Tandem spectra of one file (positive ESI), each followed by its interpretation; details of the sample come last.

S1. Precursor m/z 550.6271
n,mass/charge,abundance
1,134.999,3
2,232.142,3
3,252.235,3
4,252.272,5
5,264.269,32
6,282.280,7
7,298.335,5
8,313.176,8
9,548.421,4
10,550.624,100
Best ion formula, uncertain: C38H80N+. RT = 541 s

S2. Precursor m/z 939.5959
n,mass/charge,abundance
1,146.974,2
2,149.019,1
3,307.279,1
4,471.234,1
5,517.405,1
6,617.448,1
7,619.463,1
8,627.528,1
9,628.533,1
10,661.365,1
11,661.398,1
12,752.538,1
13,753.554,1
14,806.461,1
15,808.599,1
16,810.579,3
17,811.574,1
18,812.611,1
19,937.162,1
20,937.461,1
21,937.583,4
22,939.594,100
Best ion formula, uncertain: C51H88O13P+. This scan alone may not settle the call. Estimated probability 0.71. RT = 516 s.
Peak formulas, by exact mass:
939.594 = C51H88O13P+ precursor
661.398 = C37H57O10+
661.365 = C33H58O11P+
619.463 = C34H68O7P+
617.448 = C34H66O7P+

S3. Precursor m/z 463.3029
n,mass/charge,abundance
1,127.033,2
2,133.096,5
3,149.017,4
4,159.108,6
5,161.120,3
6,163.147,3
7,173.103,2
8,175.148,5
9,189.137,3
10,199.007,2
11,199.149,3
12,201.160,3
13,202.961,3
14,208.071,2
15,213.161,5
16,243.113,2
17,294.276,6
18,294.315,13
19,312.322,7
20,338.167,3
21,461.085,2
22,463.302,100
The ion is C25H44NaO6+. Another ion of the same compound would help confirm this. RT = 393 s

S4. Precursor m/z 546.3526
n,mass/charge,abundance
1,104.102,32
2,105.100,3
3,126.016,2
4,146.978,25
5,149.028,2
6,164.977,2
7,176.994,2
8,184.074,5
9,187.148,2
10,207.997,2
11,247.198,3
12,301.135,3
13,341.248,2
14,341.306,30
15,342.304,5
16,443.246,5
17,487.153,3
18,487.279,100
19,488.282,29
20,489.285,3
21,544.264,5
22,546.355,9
Probably LPC 18:0, C26H54NO7P, as [M+Na]+. Estimated probability 0.85. RT = 386 s.
Peak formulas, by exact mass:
546.355 = C26H54NNaO7P+ precursor
487.279 = C23H45NaO7P+ loss of C3H9N
341.306 = C21H41O3+

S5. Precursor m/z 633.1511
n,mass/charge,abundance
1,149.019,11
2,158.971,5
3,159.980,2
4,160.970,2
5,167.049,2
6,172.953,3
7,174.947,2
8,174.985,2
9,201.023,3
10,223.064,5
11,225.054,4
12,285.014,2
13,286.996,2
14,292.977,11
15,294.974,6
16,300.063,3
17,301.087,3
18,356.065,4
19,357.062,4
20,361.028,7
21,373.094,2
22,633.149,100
Reads as siloxane background ion. This scan alone may not settle the call. Estimated probability 0.93. RT = 488 s

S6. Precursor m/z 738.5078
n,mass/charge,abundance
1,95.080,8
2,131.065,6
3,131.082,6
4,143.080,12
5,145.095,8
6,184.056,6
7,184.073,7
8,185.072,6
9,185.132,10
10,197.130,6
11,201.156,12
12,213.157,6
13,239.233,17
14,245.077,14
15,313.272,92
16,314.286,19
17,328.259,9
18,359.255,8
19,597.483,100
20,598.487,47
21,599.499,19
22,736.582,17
The ion is C41H73NO8P+. Class: Glycerophospholipids. Estimated probability 0.99. RT = 530 s.
Peak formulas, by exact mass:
359.255 = C23H35O3+
314.286 = C22H36N+
313.272 = C19H37O3+
245.077 = C7H18O7P+
185.132 = C14H17+
184.073 = C5H15NO4P+

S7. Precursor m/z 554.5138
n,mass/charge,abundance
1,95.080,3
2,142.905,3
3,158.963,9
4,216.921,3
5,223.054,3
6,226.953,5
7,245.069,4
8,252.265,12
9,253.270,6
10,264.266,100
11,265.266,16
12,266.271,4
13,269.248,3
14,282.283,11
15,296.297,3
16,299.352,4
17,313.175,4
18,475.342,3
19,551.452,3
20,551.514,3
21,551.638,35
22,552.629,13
Best ion formula, uncertain: C34H68NO4+. Another ion of the same compound would help confirm this. Estimated probability 0.82. RT = 545 s.
Peak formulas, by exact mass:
264.266 = C18H34N+

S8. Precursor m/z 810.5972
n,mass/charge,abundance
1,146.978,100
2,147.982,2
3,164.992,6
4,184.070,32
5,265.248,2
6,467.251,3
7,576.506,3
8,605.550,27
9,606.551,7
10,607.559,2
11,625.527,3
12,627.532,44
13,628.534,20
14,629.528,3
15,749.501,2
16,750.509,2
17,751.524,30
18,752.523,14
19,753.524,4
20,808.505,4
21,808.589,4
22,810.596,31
The ion is C46H85NO8P+. Class: Glycerophospholipids. This scan alone may not settle the call. Estimated probability 0.92. RT = 542 s.
Peak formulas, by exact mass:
752.523 = C42H75NO8P+ loss of C4H10
751.524 = C43H76O8P+ loss of C3H9N
627.532 = C41H71O4+ loss of C5H14NO4P
605.550 = C39H73O4+

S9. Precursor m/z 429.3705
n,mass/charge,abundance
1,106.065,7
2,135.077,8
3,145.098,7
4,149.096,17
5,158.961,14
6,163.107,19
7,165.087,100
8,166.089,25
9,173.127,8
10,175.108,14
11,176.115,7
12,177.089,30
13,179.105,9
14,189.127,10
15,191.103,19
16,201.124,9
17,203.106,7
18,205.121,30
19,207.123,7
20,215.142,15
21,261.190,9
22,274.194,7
The ion is C29H49O2+. Much of the strong signal is not assigned to this ion. RT = 530 s

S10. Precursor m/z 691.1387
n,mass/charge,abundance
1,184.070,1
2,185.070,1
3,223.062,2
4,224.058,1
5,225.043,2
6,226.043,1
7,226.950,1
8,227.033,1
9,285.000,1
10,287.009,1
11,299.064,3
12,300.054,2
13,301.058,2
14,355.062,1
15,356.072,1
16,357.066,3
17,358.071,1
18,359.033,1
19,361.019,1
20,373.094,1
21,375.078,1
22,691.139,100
Reads as inorganic or metal-containing ion. This scan alone may not settle the call. Estimated probability 0.78. RT = 544 s

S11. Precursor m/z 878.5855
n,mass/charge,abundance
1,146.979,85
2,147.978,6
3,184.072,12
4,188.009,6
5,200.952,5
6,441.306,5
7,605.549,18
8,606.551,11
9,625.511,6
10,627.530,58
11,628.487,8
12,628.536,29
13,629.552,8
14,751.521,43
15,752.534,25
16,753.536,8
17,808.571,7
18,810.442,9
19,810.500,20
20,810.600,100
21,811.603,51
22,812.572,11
Best ion formula, uncertain: C47H86NNaO10P+. Another ion of the same compound would help confirm this. Estimated probability 0.66. RT = 521 s

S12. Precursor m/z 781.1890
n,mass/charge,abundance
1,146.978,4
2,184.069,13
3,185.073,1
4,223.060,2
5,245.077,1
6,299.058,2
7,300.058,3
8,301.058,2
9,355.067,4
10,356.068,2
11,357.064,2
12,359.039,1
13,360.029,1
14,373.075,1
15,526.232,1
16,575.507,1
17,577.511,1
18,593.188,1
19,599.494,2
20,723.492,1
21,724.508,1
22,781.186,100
Reads as siloxane background ion. This scan alone may not settle the call. Estimated probability 0.93. RT = 533 s

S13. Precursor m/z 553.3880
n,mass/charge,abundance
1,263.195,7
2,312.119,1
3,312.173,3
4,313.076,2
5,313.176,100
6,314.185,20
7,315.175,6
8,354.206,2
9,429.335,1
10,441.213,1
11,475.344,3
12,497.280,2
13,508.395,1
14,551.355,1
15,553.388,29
C30H58NaO5S+; most likely C30H58O5S as [M+Na]+. No structure assigned. Much of the strong signal is not assigned to this ion. RT = 529 s

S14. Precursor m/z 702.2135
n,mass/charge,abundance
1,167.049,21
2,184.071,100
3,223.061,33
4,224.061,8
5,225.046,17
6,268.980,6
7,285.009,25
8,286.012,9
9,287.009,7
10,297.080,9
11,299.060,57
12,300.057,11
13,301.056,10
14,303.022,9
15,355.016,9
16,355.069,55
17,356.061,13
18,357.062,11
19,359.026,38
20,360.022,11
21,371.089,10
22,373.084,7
Reads as siloxane background ion. Estimated probability 0.95. RT = 513 s

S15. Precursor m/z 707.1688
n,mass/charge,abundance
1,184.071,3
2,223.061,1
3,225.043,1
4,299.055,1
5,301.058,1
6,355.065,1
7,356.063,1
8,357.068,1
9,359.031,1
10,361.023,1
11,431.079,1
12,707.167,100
Reads as siloxane background ion. This scan alone may not settle the call. Estimated probability 0.93. RT = 511 s

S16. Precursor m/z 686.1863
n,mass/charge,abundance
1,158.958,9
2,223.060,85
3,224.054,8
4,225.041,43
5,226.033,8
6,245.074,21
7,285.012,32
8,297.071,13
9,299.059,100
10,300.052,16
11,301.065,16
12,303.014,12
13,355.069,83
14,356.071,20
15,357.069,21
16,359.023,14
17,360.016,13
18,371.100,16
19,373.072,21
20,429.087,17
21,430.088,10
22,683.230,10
Reads as siloxane background ion. Estimated probability 0.95. RT = 546 s

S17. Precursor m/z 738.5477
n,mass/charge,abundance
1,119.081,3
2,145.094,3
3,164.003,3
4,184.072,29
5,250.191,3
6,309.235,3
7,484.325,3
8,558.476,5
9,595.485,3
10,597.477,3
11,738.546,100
C42H77NO7P+; most likely C42H76NO7P as [M+H]+. No structure assigned. Class: Glycerophospholipids. This scan alone may not settle the call. Estimated probability 0.89. RT = 508 s.
Peak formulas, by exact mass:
738.546 = C42H77NO7P+ precursor
595.485 = C36H68O4P+ loss of C6H9NO3
184.072 = C5H15NO4P+

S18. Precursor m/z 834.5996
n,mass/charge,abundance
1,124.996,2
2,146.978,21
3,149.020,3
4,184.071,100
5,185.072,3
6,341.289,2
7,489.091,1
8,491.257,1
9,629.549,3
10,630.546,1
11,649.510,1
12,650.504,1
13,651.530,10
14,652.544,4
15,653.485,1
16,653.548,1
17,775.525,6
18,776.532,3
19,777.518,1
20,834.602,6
The ion is C48H85NO8P+. This scan alone may not settle the call. RT = 455 s

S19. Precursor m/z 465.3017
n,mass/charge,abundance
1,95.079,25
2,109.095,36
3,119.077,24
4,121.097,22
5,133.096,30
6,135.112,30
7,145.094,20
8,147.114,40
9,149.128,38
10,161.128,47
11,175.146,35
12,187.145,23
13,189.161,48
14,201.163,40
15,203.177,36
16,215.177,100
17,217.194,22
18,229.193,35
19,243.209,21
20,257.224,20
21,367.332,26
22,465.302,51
The ion is C27H45O4S+. Much of the strong signal is not assigned to this ion. RT = 363 s

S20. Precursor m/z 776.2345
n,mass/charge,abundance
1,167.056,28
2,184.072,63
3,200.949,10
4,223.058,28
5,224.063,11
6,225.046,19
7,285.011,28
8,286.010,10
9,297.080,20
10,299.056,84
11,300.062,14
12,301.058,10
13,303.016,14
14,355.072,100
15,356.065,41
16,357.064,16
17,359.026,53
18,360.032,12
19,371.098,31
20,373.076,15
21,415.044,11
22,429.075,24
Reads as siloxane background ion. Estimated probability 0.95. RT = 536 s

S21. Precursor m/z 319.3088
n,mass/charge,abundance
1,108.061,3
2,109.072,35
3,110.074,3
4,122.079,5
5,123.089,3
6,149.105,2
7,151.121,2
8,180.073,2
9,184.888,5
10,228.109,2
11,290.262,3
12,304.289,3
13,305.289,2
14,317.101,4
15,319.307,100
Best ion formula, uncertain: C21H39N2+. This scan alone may not settle the call. RT = 524 s

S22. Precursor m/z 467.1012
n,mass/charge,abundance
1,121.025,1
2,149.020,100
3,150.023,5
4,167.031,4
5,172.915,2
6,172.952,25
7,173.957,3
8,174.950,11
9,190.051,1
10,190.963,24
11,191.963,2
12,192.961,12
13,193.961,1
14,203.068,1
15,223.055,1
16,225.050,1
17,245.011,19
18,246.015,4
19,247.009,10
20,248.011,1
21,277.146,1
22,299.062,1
The ion is C23H25Cl2O6+. Another ion of the same compound would help confirm this. RT = 427 s

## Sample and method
Source given for the study: animalia
Mass spectrometer: maXis
Preparation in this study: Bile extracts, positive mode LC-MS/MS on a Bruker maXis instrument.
Sample: material: bile; method: positive mode LC-MS/MS, maXis
Title: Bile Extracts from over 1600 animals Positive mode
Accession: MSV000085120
